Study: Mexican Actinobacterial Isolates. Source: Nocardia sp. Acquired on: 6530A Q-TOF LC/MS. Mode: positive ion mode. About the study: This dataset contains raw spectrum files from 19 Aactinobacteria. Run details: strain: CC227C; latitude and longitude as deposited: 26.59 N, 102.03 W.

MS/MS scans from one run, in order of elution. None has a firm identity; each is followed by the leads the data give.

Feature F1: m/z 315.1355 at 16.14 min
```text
110.056   11
146.057   17
148.075   20 <C9H10NO+>
173.066   21
184.111   27 <C13H14N+>
197.084   8
199.122   21 <C13H15N2+>
200.129   15
210.091   26 <C14H12NO+>
212.100   28
213.094   11
224.102   8
225.064   13 <C13H9N2O2+>
225.141   23 <C15H17N2+>
227.120   100 <C14H15N2O+>
255.114   80 <C15H15N2O2+>
269.126   52 <C16H17N2O2+>
272.112   9
```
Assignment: Ion formula probably C17H19N2O4+.

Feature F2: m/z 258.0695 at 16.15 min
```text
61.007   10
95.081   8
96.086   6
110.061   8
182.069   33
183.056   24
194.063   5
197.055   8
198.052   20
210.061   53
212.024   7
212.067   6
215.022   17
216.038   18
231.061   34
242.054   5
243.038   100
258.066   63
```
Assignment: Ion formula probably C13H12N3OS+. This ion alone may not settle the call. Much of the strong signal is not assigned to this ion.

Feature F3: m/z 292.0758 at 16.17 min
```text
127.036   15
171.058   13 <C7H11N2OS+>
183.075   10 <C8H11N2O3+>
184.084   12
198.975   5
200.090   5
212.078   25
228.068   9
229.090   4
242.043   13
259.042   5
260.049   100 <C12H10N3O2S+>
277.054   22
```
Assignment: Tentatively Pyrisulfoxin A, COc1cc(-c2ccccn2)nc(C=NO)c1[S+](C)[O-] or a related isomer (C13H13N3O3S, [M+H]+).
Chance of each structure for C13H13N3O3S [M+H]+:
Pyrisulfoxin A, COc1cc(-c2ccccn2)nc(C=NO)c1[S+](C)[O-]: 37%
COSc1c(OC)cc(-c2ccccn2)nc1C=NO: 5%
other: 58%

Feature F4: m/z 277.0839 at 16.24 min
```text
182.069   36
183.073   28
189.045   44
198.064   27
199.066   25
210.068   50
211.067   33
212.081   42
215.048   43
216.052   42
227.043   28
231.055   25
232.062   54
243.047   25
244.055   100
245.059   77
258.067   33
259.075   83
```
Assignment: Tentatively Collismycin A, COc1cc(-c2ccccn2)nc(C=NO)c1SC or a related isomer (C13H13N3O2S, [M+H]+). What was isolated is the M+1 isotope of that ion.

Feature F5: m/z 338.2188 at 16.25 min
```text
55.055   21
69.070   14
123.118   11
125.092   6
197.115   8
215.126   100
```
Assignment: Low-mass fragments fit 123.118 C9H15+, 69.070 C5H9+, 55.055 C4H7+.

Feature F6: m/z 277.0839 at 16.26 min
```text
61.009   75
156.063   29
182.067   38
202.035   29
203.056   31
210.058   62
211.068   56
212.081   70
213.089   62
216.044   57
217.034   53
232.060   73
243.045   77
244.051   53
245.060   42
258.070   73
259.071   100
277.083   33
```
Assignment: Ion formula probably C13H14N3O2S+. What was isolated is the M+1 isotope of that ion.

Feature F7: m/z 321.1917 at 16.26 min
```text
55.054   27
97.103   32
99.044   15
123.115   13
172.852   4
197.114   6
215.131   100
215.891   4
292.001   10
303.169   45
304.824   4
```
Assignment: Ion formula probably C15H29O7+. A better scan would help confirm this. Much of the strong signal is not assigned to this ion.

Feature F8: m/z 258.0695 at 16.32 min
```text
104.047   9
123.116   5
169.060   8
172.054   4
182.060   7 <C12H8NO+>
193.098   5
198.196   6
199.031   6 <C11H7N2S+>
200.023   5
210.067   88 <C12H8N3O+>
212.086   38
215.050   7
216.029   13
231.054   19
242.036   47 <C12H8N3OS+>
242.810   5
243.053   17
258.070   100 <precursor>
```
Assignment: Ion formula probably C13H12N3OS+. This ion alone may not settle the call.

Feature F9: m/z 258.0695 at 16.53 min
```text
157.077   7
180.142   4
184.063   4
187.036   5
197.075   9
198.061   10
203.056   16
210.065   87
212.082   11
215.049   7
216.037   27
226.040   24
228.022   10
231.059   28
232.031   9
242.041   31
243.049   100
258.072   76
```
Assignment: Ion formula probably C13H12N3OS+.

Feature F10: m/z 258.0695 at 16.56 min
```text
152.012   4
155.056   6
171.093   4 <C11H11N2+>
181.061   6
182.069   42 <C11H8N3+>
187.031   18 <C10H7N2S+>
210.062   40
212.081   56 <C12H10N3O+>
214.043   3 <C11H8N3S+>
215.055   36
216.045   6
226.033   3
231.063   12
242.038   16 <C12H8N3OS+>
243.045   35
258.070   100 <precursor>
```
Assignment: Ion C13H12N3OS+, likely [M+H]+ of C13H11N3OS; structure open.

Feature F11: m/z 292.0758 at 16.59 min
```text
155.053   8 <C8H11OS+>
171.054   12 <C10H7N2O+>
183.080   16
187.029   5
200.050   7
209.129   5
212.083   17
213.084   6
226.057   12
229.101   7
242.038   8 <C12H8N3OS+>
247.057   6
260.049   78 <C12H10N3O2S+>
277.048   100
```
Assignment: Tentatively Pyrisulfoxin A, COc1cc(-c2ccccn2)nc(C=NO)c1[S+](C)[O-] (C13H13N3O3S, [M+H]+). A better scan would help confirm this.
Chance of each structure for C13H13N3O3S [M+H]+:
Pyrisulfoxin A, COc1cc(-c2ccccn2)nc(C=NO)c1[S+](C)[O-]: 59%
COSc1c(OC)cc(-c2ccccn2)nc1C=NO: 4%
other: 37%

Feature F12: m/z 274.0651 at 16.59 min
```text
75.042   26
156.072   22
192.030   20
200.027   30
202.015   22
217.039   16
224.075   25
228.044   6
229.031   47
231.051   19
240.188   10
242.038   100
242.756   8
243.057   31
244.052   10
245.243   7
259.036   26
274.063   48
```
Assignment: Ion C13H12N3O2S+, likely [M+H]+ of C13H11N3O2S; structure open.

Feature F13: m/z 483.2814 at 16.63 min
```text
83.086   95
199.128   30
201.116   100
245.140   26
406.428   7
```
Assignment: The ion is C22H43O11+. A better scan would help confirm this. Much of the strong signal is not assigned to this ion.

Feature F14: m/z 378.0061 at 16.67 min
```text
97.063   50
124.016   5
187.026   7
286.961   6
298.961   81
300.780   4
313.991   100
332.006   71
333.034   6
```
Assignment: Losses from the precursor: CH2O2 + H2O to 313.991. Tentative formulas, best first: C14H8N3O8S+ (87% of fragment height).

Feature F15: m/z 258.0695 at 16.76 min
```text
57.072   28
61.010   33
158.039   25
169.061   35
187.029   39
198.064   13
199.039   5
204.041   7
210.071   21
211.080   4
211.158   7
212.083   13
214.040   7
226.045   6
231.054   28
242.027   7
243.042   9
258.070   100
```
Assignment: Ion formula probably C13H12N3OS+. This ion alone may not settle the call.

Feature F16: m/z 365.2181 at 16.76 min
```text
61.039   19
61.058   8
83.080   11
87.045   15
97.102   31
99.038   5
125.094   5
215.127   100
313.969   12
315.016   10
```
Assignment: Low-mass fragments fit 97.102 C7H13+, 87.045 C4H7O2+.

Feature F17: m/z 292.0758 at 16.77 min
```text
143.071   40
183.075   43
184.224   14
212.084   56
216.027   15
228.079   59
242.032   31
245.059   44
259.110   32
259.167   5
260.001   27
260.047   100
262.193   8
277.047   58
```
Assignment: Tentatively Pyrisulfoxin A, COc1cc(-c2ccccn2)nc(C=NO)c1[S+](C)[O-] (C13H13N3O3S, [M+H]+).

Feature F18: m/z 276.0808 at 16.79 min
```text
104.047   18
170.087   15
173.064   21
185.072   21
188.044   16 <C9H6N3O2+>
202.949   18
210.069   88 <C9H12N3OS+>
212.083   85
213.077   20
216.032   51
226.054   20
230.053   19
231.058   100 <C12H11N2OS+>
242.037   21 <C12H8N3OS+>
243.048   74
244.057   89
258.071   87 <C13H12N3OS+>
276.081   85 <precursor>
```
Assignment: Tentatively Collismycin A, COc1cc(-c2ccccn2)nc(C=NO)c1SC or a related isomer (C13H13N3O2S, [M+H]+). Likely class: Pyridines and derivatives.
Chance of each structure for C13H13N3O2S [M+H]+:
Collismycin A, COc1cc(-c2ccccn2)nc(C=NO)c1SC: 35%
other: 65%

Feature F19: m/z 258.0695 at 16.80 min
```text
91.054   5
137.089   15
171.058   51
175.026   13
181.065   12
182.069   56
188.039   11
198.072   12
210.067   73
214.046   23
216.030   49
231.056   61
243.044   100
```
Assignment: Losses from the precursor: CH4S to 210.067. Tentative formulas, best first: C13H12N3OS+ (75% of fragment height). Top candidate: [M+H]+ of C13H11N3OS. If C13H12N3OS+: main product ions: 231.056 C12H11N2OS+, 182.069 C11H8N3+, 91.054 C7H7+.

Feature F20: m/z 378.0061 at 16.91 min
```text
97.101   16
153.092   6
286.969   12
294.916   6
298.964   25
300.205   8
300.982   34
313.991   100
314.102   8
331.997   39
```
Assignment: Losses from the precursor: CH2O2 to 331.997, CH2O2 + H2O to 313.991. Low-mass fragments fit 97.101 C7H13+.

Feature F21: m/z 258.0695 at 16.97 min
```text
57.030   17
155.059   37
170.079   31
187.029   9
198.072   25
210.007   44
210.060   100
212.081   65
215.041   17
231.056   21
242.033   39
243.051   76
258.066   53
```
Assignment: Ion formula probably C13H12N3OS+. This ion alone may not settle the call. Much of the strong signal is not assigned to this ion.

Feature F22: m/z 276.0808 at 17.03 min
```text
79.043   11
131.061   28 <C8H7N2+>
181.063   15
182.069   19 <C11H8N3+>
185.073   15
188.040   11
195.129   12
200.032   46
210.071   52
212.077   12
215.042   17
226.044   31 <C12H8N3S+>
231.060   37 <C12H11N2OS+>
242.036   55 <C12H8N3OS+>
243.047   100
244.055   51 <C12H10N3OS+>
258.070   83 <C13H12N3OS+>
276.080   35 <precursor>
```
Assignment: Tentatively Collismycin A, COc1cc(-c2ccccn2)nc(C=NO)c1SC or a related isomer (C13H13N3O2S, [M+H]+). Likely class: Pyridines and derivatives.
Chance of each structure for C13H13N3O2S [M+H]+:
Collismycin A, COc1cc(-c2ccccn2)nc(C=NO)c1SC: 36%
other: 64%

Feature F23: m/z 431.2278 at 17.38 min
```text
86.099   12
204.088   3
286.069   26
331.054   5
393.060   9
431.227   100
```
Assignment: Ion formula probably C19H36NaO9+. This ion alone may not settle the call.

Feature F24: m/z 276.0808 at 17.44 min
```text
153.040   11
170.083   19
171.050   9
175.032   8 <C9H7N2S+>
198.073   12
199.023   6 <C12H7OS+>
199.079   11
210.060   58 <C10H12NO2S+>
215.020   19
216.033   22
229.041   19 <C12H9N2OS+>
229.779   8
231.063   33
242.048   8
243.056   55
244.052   100 <C12H10N3OS+>
258.069   34 <C13H12N3OS+>
276.078   49 <precursor>
```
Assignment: [M+H]+ of C13H13N3O2S, probably Collismycin A, COc1cc(-c2ccccn2)nc(C=NO)c1SC.
Chance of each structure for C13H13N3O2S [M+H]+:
Collismycin A, COc1cc(-c2ccccn2)nc(C=NO)c1SC: 81%
other: 19%

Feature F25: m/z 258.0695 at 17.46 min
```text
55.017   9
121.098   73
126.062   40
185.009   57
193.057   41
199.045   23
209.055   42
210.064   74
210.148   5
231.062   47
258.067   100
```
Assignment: Ion formula probably C13H12N3OS+. This ion alone may not settle the call. Much of the strong signal is not assigned to this ion.
